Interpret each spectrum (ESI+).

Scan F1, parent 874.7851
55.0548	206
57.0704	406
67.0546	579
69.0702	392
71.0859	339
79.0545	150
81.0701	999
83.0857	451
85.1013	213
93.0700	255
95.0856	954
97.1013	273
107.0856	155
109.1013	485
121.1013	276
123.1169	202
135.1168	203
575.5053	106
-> Best ion formula, uncertain: C55H104NO6+. Eluted at 7.1 min.
Peaks:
- 55.0548: C4H7+
- 57.0704: C4H9+
- 67.0546: C5H7+
- 69.0702: C5H9+
- 71.0859: C5H11+
- 79.0545: C6H7+
- 81.0701: C6H9+
- 83.0857: C6H11+
- 85.1013: C6H13+
- 93.0700: C7H9+
- 95.0856: C7H11+
- 97.1013: C7H13+
- 107.0856: C8H11+
- 109.1013: C8H13+
- 121.1013: C9H13+
- 123.1169: C9H15+
- 135.1168: C10H15+
- 575.5053: C37H67O4+

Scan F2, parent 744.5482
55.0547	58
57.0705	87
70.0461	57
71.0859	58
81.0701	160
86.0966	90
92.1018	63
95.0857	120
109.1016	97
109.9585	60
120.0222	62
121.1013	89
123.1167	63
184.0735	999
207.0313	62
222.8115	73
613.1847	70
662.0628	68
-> By mass alone: 123.1167 C9H15+, 121.1013 C9H13+, 109.1016 C8H13+, 95.0857 C7H11+, 86.0966 C5H12N+, 81.0701 C6H9+, 71.0859 C5H11+, 55.0547 C4H7+. Formula: undetermined. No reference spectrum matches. Eluted at 7.2 min.

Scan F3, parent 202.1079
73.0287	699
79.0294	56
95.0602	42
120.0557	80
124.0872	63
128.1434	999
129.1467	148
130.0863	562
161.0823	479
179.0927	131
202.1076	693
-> Composition C9H16NO4+; not identified further. This scan alone may not settle the call. Eluted at 7.4 min.

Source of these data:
Species: Homo sapiens
Acquired on: Q Exactive
Sample: material: human milk
Tags: Human milk, Breastmilk
MassIVE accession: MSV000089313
